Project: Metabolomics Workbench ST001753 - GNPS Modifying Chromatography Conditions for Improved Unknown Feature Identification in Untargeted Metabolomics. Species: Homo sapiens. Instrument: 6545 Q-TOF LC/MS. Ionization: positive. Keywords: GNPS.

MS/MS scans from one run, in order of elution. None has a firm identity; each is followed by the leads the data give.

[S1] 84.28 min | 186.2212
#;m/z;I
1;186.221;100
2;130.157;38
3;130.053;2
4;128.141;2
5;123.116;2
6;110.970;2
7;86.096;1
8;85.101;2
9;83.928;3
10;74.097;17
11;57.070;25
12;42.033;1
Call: Ion formula probably C12H28N+. This spectrum alone may not be enough to confirm it.

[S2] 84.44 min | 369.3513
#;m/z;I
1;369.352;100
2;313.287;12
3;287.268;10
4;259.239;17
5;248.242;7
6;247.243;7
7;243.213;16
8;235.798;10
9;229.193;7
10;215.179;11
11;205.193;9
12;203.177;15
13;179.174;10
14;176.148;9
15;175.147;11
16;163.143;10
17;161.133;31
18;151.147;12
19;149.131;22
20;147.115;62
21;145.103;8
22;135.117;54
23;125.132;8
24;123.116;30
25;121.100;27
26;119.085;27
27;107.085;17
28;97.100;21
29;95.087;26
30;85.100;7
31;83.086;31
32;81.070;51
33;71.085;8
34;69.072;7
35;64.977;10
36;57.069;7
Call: Fragment formulas: 135.117 C10H15+, 123.116 C9H15+, 119.085 C9H11+, 97.100 C7H13+, 83.086 C6H11+, 81.070 C6H9+. Ion formula C27H45+; adduct and structure open.

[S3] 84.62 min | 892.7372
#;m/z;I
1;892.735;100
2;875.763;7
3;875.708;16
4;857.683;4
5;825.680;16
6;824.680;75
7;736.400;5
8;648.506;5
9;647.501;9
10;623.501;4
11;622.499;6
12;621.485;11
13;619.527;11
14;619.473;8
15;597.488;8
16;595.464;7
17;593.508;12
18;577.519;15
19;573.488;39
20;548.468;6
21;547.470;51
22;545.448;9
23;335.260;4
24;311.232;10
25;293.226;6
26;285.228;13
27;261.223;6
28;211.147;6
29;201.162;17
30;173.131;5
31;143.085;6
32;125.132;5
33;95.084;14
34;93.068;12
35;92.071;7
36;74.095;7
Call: Ion formula C57H98NO6+; adduct and structure open.

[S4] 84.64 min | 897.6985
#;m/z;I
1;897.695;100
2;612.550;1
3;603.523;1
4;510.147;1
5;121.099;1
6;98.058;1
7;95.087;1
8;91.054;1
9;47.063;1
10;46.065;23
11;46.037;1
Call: Ion formula C57H94NaO6+; adduct and structure open. Another ion of the same compound would help confirm this.

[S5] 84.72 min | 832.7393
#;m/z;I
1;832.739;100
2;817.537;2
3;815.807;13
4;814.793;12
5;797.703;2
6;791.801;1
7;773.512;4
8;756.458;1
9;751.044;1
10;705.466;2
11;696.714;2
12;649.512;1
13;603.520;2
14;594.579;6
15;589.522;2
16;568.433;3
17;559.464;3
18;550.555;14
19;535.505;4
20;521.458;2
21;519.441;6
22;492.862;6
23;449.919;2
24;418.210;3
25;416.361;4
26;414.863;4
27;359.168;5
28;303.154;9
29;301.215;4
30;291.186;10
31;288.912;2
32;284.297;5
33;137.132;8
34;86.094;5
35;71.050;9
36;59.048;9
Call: Ion formula probably C52H98NO6+.

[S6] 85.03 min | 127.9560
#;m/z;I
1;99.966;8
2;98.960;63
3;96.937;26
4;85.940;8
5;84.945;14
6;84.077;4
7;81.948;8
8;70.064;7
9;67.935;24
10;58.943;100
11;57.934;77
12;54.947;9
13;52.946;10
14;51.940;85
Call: Likely inorganic or metal-containing ion.

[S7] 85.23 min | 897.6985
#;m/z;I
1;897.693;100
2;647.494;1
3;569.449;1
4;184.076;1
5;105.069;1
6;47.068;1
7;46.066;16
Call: Ion formula C57H94NaO6+; adduct and structure open. Another ion of the same compound would help confirm this.

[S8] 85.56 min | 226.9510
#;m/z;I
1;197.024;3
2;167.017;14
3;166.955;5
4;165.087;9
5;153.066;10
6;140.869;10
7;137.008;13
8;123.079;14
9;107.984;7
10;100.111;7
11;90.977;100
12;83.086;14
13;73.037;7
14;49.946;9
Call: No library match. No formula scored well.

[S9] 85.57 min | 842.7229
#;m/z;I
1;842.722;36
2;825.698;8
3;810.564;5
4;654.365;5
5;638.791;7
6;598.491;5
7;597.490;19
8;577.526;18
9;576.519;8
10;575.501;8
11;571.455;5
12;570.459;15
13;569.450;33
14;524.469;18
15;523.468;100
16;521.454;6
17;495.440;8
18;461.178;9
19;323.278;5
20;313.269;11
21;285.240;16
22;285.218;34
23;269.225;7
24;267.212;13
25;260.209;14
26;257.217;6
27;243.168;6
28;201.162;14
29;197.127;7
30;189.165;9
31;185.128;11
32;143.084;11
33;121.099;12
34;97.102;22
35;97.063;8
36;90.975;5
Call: Peaks explained: 825.698 C53H93O6+, 576.519 C33H70NO6+, 575.501 C37H67O4+, 495.440 C31H59O4+, 269.225 C20H29+, 97.102 C7H13+. Ion formula C53H96NO6+; adduct and structure open.

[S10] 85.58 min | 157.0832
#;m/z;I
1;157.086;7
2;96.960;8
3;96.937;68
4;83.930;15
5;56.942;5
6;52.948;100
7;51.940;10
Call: Likely inorganic or metal-containing ion.

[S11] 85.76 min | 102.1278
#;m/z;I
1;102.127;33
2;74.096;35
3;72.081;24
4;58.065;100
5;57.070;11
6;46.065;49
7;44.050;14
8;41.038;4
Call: Fragments: 58.065 C3H8N+, 46.065 C2H8N+. [M+H]+ of C6H15N; a weak lead is Triethylamine, CCN(CC)CC or something close to it.
Structure candidates for C6H15N [M+H]+, most likely first: Triethylamine, CCN(CC)CC, p=0.48 | other, p=0.52

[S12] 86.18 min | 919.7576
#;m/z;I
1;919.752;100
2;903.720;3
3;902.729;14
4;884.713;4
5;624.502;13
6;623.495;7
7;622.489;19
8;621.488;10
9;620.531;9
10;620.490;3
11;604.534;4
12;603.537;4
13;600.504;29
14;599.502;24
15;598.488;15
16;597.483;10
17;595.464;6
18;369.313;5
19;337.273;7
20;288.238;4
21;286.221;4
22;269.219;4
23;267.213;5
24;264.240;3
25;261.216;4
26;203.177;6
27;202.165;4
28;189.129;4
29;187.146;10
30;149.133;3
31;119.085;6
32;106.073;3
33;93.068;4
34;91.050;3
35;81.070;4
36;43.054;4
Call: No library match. No formula scored well. Neutral losses: NH3 to 902.729. By mass alone: 119.085 C9H11+, 81.070 C6H9+, 43.054 C3H7+.

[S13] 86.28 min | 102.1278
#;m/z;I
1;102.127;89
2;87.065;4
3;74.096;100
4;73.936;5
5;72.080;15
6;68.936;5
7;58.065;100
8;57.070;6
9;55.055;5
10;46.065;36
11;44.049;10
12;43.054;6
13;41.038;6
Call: [M+H]+ of C6H15N; a weak lead is Triethylamine, CCN(CC)CC or something close to it. Likely class: Organonitrogen compounds.
Structure candidates for C6H15N [M+H]+, most likely first: Triethylamine, CCN(CC)CC, p=0.47 | other, p=0.53

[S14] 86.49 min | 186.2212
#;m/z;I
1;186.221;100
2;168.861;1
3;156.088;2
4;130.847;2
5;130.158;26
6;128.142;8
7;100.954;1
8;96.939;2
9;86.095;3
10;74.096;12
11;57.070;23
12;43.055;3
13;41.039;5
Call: Ion formula probably C12H28N+. This spectrum alone may not be enough to confirm it.

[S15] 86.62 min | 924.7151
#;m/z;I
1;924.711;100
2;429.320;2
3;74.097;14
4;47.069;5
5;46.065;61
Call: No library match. No formula scored well. By mass alone: 74.097 C4H12N+, 46.065 C2H8N+.
